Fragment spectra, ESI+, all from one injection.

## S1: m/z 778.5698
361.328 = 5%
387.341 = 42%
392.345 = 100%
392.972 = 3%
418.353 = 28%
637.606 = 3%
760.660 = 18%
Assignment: Ion formula C45H81NO7P+; adduct and structure open. This scan alone may not settle the call. RT 21.7 min.

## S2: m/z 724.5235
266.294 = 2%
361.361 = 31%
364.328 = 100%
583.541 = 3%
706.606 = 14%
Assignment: Ion formula probably C41H75NO7P+. This scan alone may not settle the call. RT 19.9 min.

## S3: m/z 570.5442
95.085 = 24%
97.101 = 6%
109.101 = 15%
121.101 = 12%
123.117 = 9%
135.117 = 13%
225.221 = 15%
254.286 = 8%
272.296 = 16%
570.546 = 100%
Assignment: Fragments with one fitting formula: 135.117 C10H15+, 123.117 C9H15+, 121.101 C9H13+, 109.101 C8H13+, 97.101 C7H13+, 95.085 C7H11+. No formula scored well. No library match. RT 22.5 min.

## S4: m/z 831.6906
184.000 = 100% [C3H7NO6P+]
184.903 = 4%
386.333 = 3%
446.352 = 12%
447.359 = 12% [C25H52O4P+]
575.469 = 5%
772.560 = 4%
801.757 = 5%
813.703 = 69%
831.696 = 19% [C47H96N2O7P+ (precursor)]
Assignment: Likely formula C47H95N2O7P ([M+H]+, ion C47H96N2O7P+). This scan alone may not settle the call. RT 22.5 min.

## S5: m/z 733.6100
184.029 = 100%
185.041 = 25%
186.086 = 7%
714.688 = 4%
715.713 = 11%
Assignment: Ion formula probably C41H84N2O6P+. The selected precursor is its M+2 isotope peak. RT 20.0 min.

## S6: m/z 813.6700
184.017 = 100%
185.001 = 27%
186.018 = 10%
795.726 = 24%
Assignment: Ion formula probably C47H92N2O6P+. The selected precursor is its M+2 isotope peak. RT 22.0 min.

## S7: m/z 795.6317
146.982 = 16% [C2H5NaO4P+]
184.073 = 4%
572.575 = 3%
590.587 = 3%
612.568 = 100%
613.572 = 17%
736.559 = 36% [C41H80NNaO6P+ loss of C3H9N]
737.562 = 7%
795.634 = 2% [C44H89N2NaO6P+ (precursor)]
Assignment: Likely formula C44H89N2O6P ([M+Na]+, ion C44H89N2NaO6P+). RT 22.6 min.

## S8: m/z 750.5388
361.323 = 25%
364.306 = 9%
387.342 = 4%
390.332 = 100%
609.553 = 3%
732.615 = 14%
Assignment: Ion formula probably C43H77NO7P+. This scan alone may not settle the call. RT 20.2 min.

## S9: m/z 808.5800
146.981 = 54% [C2H5NaO4P+]
184.073 = 10%
465.236 = 3%
603.533 = 29% [C39H71O4+]
625.515 = 100%
749.507 = 64% [C41H75NaO8P+ loss of C3H9N]
808.580 = 41% [C44H84NNaO8P+ (precursor)]
Assignment: Ion formula probably C44H84NNaO8P+. Likely class: Glycerophospholipids. RT 20.8 min.

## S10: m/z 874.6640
184.000 = 87% [C3H7NO6P+]
309.260 = 10%
311.294 = 12% [C20H39O2+]
526.346 = 22%
588.467 = 6%
690.675 = 3%
691.759 = 2%
813.795 = 10%
814.645 = 100% [C50H89NO5P+ loss of C2H4O2]
815.616 = 57% [C49H86NO6P+•]
Assignment: Likely formula C52H92NO7P ([M+H]+, ion C52H93NO7P+). Likely class: Glycerophospholipids. This scan alone may not settle the call. RT 22.7 min.

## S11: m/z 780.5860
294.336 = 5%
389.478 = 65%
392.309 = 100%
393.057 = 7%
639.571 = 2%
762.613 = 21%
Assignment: Ion formula probably C45H83NO7P+. RT 22.5 min.

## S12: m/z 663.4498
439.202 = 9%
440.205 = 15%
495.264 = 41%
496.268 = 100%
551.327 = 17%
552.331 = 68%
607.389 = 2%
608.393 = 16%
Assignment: Likely Tris(2,4-di-tert-butylphenyl)phosphate, CC(C)(C)c1ccc(OP(=O)(Oc2ccc(C(C)(C)C)cc2C(C)(C)C)Oc2ccc(C(C)(C)C)cc2C(C)(C)C)c(C(C)(C)C)c1 (C42H63O4P, [M+H]+). Much of the strong signal is not assigned to this ion. RT 20.9 min.

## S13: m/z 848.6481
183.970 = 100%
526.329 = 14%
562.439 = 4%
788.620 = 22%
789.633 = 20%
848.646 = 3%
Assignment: Ion formula probably C50H91NO7P+. This scan alone may not settle the call. Much of the strong signal is not assigned to this ion. RT 22.5 min.

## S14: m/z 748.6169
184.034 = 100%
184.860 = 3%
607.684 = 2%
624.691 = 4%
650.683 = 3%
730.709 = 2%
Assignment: Ion formula probably C42H87NO7P+. This scan alone may not settle the call. Much of the strong signal is not assigned to this ion. RT 22.7 min.

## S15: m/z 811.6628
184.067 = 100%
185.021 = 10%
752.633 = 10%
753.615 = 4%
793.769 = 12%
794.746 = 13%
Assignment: Ion formula probably C47H92N2O6P+. This scan alone may not settle the call. RT 21.9 min.

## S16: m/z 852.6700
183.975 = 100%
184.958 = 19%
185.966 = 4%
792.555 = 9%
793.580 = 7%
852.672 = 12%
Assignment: Ion formula probably C50H93NO7P+. The selected precursor is its M+2 isotope peak. RT 22.7 min.

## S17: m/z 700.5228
337.284 = 27%
364.259 = 100% [C22H36O4+•]
682.539 = 12%
Assignment: Ion formula probably C39H75NO7P+. Likely class: Glycerophospholipids. RT 20.2 min.

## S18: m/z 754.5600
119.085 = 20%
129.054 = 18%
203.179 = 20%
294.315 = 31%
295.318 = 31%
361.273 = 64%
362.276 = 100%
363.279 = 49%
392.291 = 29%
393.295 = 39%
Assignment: Fragments with one fitting formula: 129.054 C6H9O3+, 119.085 C9H11+. No formula scored well. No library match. RT 21.7 min.

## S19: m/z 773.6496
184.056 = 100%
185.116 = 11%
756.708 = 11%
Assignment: Ion formula probably C44H90N2O6P+. This scan alone may not settle the call. Much of the strong signal is not assigned to this ion. RT 22.6 min.

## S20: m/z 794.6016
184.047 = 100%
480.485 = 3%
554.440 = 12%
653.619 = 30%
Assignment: Ion formula probably C46H85NO7P+. Much of the strong signal is not assigned to this ion. RT 20.8 min.

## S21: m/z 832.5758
146.981 = 39% [C2H5NaO4P+]
341.304 = 7% [C21H41O3+]
489.236 = 5% [C25H39NaO6P+]
627.533 = 16% [C41H71O4+]
649.515 = 100%
773.507 = 17% [C43H75NaO8P+ loss of C3H9N]
832.580 = 4% [C46H84NNaO8P+ (precursor)]
Assignment: Tentatively the lipid PC 38:4 (C46H84NO8P, [M+Na]+). RT 20.4 min.

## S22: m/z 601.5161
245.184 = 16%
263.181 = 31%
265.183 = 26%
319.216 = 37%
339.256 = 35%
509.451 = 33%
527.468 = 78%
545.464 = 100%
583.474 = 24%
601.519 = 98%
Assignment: Ion formula probably C39H69O4+. This scan alone may not settle the call. Much of the strong signal is not assigned to this ion. RT 22.3 min.

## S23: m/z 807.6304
146.981 = 13% [C2H5NaO4P+]
584.576 = 3%
602.586 = 3%
624.567 = 100%
625.570 = 21%
748.560 = 38% [C42H80NNaO6P+ loss of C3H9N]
749.564 = 9%
807.633 = 4% [C45H89N2NaO6P+ (precursor)]
Assignment: Tentatively the lipid SM 40:2;O2 (C45H89N2O6P, [M+Na]+). RT 22.1 min.

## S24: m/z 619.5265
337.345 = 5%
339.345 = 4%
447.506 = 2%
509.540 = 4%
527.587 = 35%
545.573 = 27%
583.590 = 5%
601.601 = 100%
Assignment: Ion formula probably C39H71O5+. This scan alone may not settle the call. Much of the strong signal is not assigned to this ion. RT 22.3 min.

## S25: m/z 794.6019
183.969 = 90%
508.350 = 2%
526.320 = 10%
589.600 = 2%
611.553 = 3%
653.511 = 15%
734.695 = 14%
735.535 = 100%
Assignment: Ion formula probably C46H85NO7P+. RT 21.4 min.

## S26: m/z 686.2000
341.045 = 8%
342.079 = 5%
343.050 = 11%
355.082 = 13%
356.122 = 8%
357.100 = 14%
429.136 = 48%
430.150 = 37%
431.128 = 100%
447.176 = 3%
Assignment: Likely siloxane background ion. This scan alone may not settle the call. RT 21.5 min.

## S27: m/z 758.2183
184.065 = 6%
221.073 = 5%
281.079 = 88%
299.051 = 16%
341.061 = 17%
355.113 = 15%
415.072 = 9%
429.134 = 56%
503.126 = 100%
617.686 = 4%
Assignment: Likely siloxane background ion. This scan alone may not settle the call. RT 22.6 min.

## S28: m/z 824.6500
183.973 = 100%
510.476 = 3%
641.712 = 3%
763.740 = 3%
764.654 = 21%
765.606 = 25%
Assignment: Ion formula probably C48H91NO7P+. This scan alone may not settle the call. Much of the strong signal is not assigned to this ion. RT 22.4 min.

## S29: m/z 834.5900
146.981 = 48% [C2H5NaO4P+]
184.073 = 8%
491.252 = 4%
629.549 = 27% [C41H73O4+]
630.554 = 2%
651.530 = 100%
652.536 = 8%
775.523 = 50% [C43H77NaO8P+ loss of C3H9N]
776.529 = 5%
834.596 = 26% [C46H86NNaO8P+ (precursor)]
Assignment: Ion formula probably C46H86NNaO8P+. Likely class: Glycerophospholipids. RT 21.2 min.

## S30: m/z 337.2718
95.085 = 14% [C7H11+]
97.101 = 5% [C7H13+]
109.101 = 10% [C8H13+]
121.101 = 5% [C9H13+]
123.117 = 7% [C9H15+]
135.116 = 4% [C10H15+]
147.116 = 4% [C11H15+]
245.226 = 4% [C18H29+ loss of C3H8O3]
263.236 = 11% [C18H31O+ loss of C3H6O2]
337.273 = 100% [C21H37O3+ (precursor)]
Assignment: Tentatively the lipid MG 18:2 (C21H38O4, [M+H-H2O]+). RT 22.3 min.

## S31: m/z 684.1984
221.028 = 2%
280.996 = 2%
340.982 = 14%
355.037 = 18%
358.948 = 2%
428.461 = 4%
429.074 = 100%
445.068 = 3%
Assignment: Likely siloxane background ion. This scan alone may not settle the call. RT 21.5 min.

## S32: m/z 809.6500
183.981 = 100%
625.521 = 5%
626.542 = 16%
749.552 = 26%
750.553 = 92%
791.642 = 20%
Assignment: Ion formula probably C47H90N2O6P+. This scan alone may not settle the call. Much of the strong signal is not assigned to this ion. RT 20.9 min.

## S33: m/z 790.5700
146.982 = 14% [C2H5NaO4P+]
585.523 = 15% [C39H69O3+]
586.527 = 2%
607.505 = 35%
608.509 = 6%
731.497 = 100% [C41H73NaO7P+ loss of C3H9N]
732.500 = 17%
790.570 = 20% [C44H82NNaO7P+ (precursor)]
Assignment: Likely formula C44H82NO7P ([M+Na]+, ion C44H82NNaO7P+). RT 19.7 min.

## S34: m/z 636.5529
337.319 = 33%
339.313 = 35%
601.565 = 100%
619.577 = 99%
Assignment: Likely inorganic or metal-containing ion. RT 22.2 min.

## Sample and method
Sample origin: Homo sapiens
MS platform: LTQ Velos ETD
Preparation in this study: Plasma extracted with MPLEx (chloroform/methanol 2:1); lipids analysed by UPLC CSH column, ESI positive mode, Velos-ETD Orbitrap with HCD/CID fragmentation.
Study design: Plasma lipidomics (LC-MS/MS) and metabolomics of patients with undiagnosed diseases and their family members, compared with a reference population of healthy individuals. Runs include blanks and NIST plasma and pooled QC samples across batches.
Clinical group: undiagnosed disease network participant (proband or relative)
Material: blood plasma
Method: LC-MS/MS lipidomics, positive mode
Title: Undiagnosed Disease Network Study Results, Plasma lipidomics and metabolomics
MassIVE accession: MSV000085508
